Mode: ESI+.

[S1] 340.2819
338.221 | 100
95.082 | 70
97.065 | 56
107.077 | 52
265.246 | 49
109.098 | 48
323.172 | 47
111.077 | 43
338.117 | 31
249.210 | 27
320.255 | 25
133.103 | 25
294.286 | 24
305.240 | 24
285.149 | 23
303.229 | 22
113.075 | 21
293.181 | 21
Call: Neutral losses: C2H5NO2 to 265.246. Elutes at 23.2 min.

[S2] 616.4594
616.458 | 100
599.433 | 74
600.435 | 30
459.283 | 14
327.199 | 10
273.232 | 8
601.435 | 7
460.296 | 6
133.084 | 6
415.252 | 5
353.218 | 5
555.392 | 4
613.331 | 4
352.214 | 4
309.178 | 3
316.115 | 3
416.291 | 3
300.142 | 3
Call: Neutral losses: NH3 to 599.433. Ion formula C30H66NO11+; adduct and structure open. This scan alone may not settle the call. Estimated probability 0.95. Elutes at 23.3 min.

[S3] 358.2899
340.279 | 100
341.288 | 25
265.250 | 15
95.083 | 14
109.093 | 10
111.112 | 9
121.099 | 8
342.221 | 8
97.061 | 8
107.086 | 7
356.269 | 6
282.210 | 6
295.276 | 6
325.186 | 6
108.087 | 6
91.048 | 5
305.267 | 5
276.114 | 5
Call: Neutral losses: H2O to 340.279. By mass alone: 107.086 C8H11+. Elutes at 23.3 min.

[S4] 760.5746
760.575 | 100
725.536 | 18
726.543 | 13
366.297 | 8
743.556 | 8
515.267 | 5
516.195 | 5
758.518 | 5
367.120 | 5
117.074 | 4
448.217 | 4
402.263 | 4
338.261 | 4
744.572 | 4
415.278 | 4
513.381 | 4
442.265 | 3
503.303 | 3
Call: Neutral losses: H2O + NH3 to 725.536. Elutes at 23.3 min.

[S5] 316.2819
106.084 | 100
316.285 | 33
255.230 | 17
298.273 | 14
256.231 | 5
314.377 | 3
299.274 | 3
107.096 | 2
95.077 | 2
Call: Main product ions: 298.273 C18H36NO2+, 255.230 C16H31O2+, 106.084 C4H12NO2+. Tentatively N,N-bis(2-hydroxyethyl)tetradecanamide, CCCCCCCCCCCCCC(=O)N(CCO)CCO or a related isomer (C18H37NO3, [M+H]+). Estimated probability 0.68. Elutes at 23.3 min.
Possible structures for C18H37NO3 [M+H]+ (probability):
  N,N-bis(2-hydroxyethyl)tetradecanamide, CCCCCCCCCCCCCC(=O)N(CCO)CCO 0.68
  other 0.32

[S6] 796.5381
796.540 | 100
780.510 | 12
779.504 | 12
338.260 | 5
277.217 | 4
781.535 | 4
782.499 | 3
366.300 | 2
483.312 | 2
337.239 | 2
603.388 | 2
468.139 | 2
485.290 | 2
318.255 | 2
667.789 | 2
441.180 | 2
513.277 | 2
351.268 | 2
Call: Neutral losses: NH3 to 779.504. Elutes at 23.4 min.

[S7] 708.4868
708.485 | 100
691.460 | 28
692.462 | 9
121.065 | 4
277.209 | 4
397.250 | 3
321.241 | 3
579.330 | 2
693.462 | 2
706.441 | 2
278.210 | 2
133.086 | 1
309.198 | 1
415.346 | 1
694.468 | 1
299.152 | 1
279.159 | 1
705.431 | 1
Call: Neutral losses: NH3 to 691.460. Tentative composition C36H70NO12+. Estimated probability 0.67. Elutes at 23.5 min.

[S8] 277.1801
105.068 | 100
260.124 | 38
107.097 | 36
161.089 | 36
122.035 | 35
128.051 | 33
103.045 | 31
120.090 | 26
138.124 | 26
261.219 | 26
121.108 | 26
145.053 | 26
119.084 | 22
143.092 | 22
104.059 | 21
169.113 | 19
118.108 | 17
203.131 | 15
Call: Ion formula C17H25O3+; adduct and structure open. Another ion of the same compound would help confirm this. Much of the strong signal is not assigned to this ion. Elutes at 23.5 min.

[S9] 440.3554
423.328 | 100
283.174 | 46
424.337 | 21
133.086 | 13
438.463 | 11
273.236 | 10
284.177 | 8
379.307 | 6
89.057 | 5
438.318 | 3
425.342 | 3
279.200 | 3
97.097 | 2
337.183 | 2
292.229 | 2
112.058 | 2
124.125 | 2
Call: Neutral losses: NH3 to 423.328. Peaks explained: 423.328 C22H47O7+, 283.174 C12H27O7+. Tentatively CCCCCCCCCCOCCOCCOCCOCCOCCOCCO or a related isomer (C22H46O7, [M+NH4]+). Class: Organooxygen compounds. Estimated probability 0.58. Elutes at 23.6 min.
Possible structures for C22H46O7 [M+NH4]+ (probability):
  CCCCCCCCCCOCCOCCOCCOCCOCCOCCO 0.58
  CC(C)CCCCCCCOCCOCCOCCOCCOCCOCCO 0.05
  CCCCCC(CCC)COCCOCCOCCOCCOCCOCCO 0.03
  other 0.34

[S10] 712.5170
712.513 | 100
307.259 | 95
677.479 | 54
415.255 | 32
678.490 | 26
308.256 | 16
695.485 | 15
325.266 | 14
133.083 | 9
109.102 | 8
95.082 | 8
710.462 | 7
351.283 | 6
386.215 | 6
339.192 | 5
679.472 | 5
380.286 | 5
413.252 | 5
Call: Neutral losses: NH3 to 695.485, H2O + NH3 to 677.479. By mass alone: 109.102 C8H13+. Elutes at 23.7 min.

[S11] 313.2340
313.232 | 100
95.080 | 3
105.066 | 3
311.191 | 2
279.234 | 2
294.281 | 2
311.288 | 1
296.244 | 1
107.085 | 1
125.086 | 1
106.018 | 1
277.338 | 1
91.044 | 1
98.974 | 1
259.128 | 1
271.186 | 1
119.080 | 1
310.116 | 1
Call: Neutral losses: C3H6 to 271.186. Elutes at 23.7 min.

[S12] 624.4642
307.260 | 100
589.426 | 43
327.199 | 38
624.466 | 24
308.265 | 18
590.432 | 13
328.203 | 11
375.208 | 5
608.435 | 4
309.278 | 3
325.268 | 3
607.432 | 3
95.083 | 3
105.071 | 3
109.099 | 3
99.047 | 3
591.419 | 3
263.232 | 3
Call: Neutral losses: H2O + NH3 to 589.426. Assigned ions: 589.426 C32H61O9+, 327.199 C14H31O8+, 307.260 C20H35O2+. Tentative composition C32H66NO10+. Estimated probability 0.50. Elutes at 23.9 min.
Possible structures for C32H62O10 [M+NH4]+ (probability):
  CCCCCCC(O)CC=CCCCCCCCC(=O)OCCOCCOCCOCCOCCOCCOCCO (in silico) 0.13
  other 0.87

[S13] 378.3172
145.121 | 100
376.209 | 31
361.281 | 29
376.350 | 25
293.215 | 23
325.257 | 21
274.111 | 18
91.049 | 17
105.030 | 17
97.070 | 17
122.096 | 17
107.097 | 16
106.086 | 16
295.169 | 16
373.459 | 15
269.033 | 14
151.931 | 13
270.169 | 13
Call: By mass alone: 106.086 C4H12NO2+. Elutes at 23.9 min.

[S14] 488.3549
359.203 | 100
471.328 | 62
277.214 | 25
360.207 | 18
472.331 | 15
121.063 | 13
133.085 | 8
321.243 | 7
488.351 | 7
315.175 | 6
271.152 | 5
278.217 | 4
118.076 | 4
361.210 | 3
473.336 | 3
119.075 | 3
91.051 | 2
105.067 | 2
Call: Neutral losses: NH3 to 471.328. Tentatively CC(C)(C)CC(C)(C)c1ccc(OCCOCCOCCOCCOCCOCCO)cc1 (C26H46O7, [M+NH4]+). This scan alone may not settle the call. Estimated probability 0.67. Elutes at 24.0 min.
Possible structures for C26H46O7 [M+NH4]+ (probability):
  CC(C)(C)CC(C)(C)c1ccc(OCCOCCOCCOCCOCCOCCO)cc1 0.67
  other 0.33

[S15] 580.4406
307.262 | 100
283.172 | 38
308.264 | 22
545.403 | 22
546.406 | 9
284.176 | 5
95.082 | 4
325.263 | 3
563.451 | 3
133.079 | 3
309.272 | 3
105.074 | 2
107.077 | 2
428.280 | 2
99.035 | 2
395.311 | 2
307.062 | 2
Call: Neutral losses: H2O + NH3 to 545.403. Main product ions: 545.403 C30H57O8+, 307.262 C20H35O2+, 283.172 C12H27O7+. Likely formula C30H58O9 ([M+NH4]+, ion C30H62NO9+). Estimated probability 0.73. Elutes at 24.0 min.
Possible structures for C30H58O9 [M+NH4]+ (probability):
  CCCCCCC(O)CC=CCCCCCCCC(=O)OCCOCCOCCOCCOCCOCCO (in silico) 0.14
  other 0.86

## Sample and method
Sample origin: Bacteria (unidentified marine isolate)
Acquired on: micrOTOF-Q II
Study design: Marine bacteria isolates were grown in A1 liquid medium and extracted with ethyl acetate for molecular networking. Isolates are annotated with insecticidal and cytotoxic activity and origin.
Preparation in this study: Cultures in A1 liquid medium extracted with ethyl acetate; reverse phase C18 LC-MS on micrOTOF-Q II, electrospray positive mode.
Run details: extract: ethyl acetate; insecticidal activity class: C; method: C18 reverse phase, ESI positive, micrOTOF-Q II; medium: A1 liquid medium; material: bacterial culture extract
Data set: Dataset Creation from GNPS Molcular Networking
Tags: Marine, Bacteria
Accession: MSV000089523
